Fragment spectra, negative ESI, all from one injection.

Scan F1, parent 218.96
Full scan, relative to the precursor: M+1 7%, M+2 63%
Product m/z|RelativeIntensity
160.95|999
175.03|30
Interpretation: Tentative composition C8H5Cl2O3-. Observed at 3014 s. Collision energy 35.

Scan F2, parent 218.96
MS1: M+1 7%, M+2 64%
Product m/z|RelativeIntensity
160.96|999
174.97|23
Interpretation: Tentatively 2,4-Dichlorophenoxyacetic acid, O=C(O)COc1ccc(Cl)cc1Cl (C8H6Cl2O3, [M-H]-). Observed at 3018 s. Collision energy 35.

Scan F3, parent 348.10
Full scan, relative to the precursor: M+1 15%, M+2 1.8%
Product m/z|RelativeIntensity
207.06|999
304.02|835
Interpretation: [M-H]- of C16H19N3O4S; a weak lead is Ampicillin, CC1(C)SC2C(NC(=O)C(N)c3ccccc3)C(=O)N2C1C(=O)O or something close to it. (p = 0.64). Observed at 3015 s. Collision energy 35.
Candidates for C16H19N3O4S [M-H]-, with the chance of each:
- Ampicillin, CC1(C)SC2C(NC(=O)C(N)c3ccccc3)C(=O)N2C1C(=O)O: 0.49
- Penicillin T, CC1(C)SC2C(NC(=O)Cc3ccc(N)cc3)C(=O)N2C1C(=O)O: 0.03
- not listed: 0.48

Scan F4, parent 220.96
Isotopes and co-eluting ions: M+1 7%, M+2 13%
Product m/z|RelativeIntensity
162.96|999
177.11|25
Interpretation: Ion formula C8H5Cl2O3-; adduct and structure open. What was isolated is the M+2 isotope of that ion. Observed at 3023 s. Collision energy 35.

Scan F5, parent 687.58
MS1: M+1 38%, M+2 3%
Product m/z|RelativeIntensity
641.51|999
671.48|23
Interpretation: Likely inorganic or metal-containing ion. A better scan would help confirm this. (p = 0.78). Observed at 3020 s. Collision energy 35.

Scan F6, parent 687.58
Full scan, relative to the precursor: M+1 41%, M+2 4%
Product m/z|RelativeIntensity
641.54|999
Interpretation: Likely inorganic or metal-containing ion. A better scan would help confirm this. (p = 0.78). Observed at 3019 s. Collision energy 35.

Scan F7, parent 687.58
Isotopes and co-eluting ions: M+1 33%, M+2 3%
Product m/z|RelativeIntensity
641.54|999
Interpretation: Likely inorganic or metal-containing ion. A better scan would help confirm this. (p = 0.78). Observed at 3021 s. Collision energy 35.

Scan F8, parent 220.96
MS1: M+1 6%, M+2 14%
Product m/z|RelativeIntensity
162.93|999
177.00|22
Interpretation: Ion formula C8H5Cl2O3-; adduct and structure open. What was isolated is the M+2 isotope of that ion. Observed at 3021 s. Collision energy 35.

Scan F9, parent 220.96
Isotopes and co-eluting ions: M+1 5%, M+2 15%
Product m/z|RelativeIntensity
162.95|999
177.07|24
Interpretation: Ion formula C8H5Cl2O3-; adduct and structure open. What was isolated is the M+2 isotope of that ion. Observed at 3013 s. Collision energy 35.

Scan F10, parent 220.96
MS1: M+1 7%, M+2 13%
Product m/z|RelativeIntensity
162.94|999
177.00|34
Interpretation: Tentative composition C8H5Cl2O3-. What was isolated is the M+2 isotope of that ion. Observed at 3019 s. Collision energy 35.

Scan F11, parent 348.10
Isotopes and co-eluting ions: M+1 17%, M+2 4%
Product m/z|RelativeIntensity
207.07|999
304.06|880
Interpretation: Tentative composition C16H18N3O4S-. A better scan would help confirm this. Observed at 3021 s. Collision energy 35.

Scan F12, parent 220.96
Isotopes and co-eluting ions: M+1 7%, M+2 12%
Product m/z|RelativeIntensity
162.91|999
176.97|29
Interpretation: Ion formula C8H5Cl2O3-; adduct and structure open. What was isolated is the M+2 isotope of that ion. Observed at 3017 s. Collision energy 35.

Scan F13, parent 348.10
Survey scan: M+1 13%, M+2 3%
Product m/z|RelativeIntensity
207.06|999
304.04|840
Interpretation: [M-H]- of C16H19N3O4S; a weak lead is Ampicillin, CC1(C)SC2C(NC(=O)C(N)c3ccccc3)C(=O)N2C1C(=O)O or something close to it. A better scan would help confirm this. (p = 0.56). Observed at 3018 s. Collision energy 35.
Candidates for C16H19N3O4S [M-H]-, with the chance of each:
- Ampicillin, CC1(C)SC2C(NC(=O)C(N)c3ccccc3)C(=O)N2C1C(=O)O: 0.56
- CC1(C)SC2CN(NC(=O)Cc3ccccc3)C(=O)N2C1C(=O)O: 0.06
- Penicillin T, CC1(C)SC2C(NC(=O)Cc3ccc(N)cc3)C(=O)N2C1C(=O)O: 0.06
- cephradine, CC1=C(C(=O)O)N2C(=O)C(NC(=O)C(N)C3=CCC=CC3)C2SC1: 0.04
- not listed: 0.28

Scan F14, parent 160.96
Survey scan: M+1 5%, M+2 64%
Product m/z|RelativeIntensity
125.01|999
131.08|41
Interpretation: Tentative composition C6H3Cl2O-. May be an in-source fragment. Observed at 3020 s. Collision energy 35.

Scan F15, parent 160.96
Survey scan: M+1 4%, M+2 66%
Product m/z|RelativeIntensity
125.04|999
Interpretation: Tentative composition C6H3Cl2O-. May be an in-source fragment. Observed at 3016 s. Collision energy 35.

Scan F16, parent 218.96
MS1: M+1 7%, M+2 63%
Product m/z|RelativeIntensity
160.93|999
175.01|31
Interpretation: Ion formula C8H5Cl2O3-; adduct and structure open. A better scan would help confirm this. Observed at 3022 s. Collision energy 35.

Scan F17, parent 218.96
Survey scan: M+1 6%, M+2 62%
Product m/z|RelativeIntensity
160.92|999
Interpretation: Ion formula C8H5Cl2O3-; adduct and structure open. A better scan would help confirm this. Observed at 3016 s. Collision energy 35.

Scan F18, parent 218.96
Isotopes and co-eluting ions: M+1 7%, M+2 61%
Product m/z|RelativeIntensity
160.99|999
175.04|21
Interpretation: Tentative composition C8H5Cl2O3-. A better scan would help confirm this. Observed at 3020 s. Collision energy 35.

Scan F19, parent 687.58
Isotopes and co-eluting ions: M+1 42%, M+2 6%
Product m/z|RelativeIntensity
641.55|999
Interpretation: Likely inorganic or metal-containing ion. A better scan would help confirm this. (p = 0.78). Observed at 3015 s. Collision energy 35.

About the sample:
Listed for the study as a whole: Jatropha curcas, blank sample
Instrument: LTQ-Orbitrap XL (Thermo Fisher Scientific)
Sample metadata: dev stage: stage 4; tissue: fruit; isolate: KDRI2022_SE15_JC0004; organism: Jatropha curcas
Title: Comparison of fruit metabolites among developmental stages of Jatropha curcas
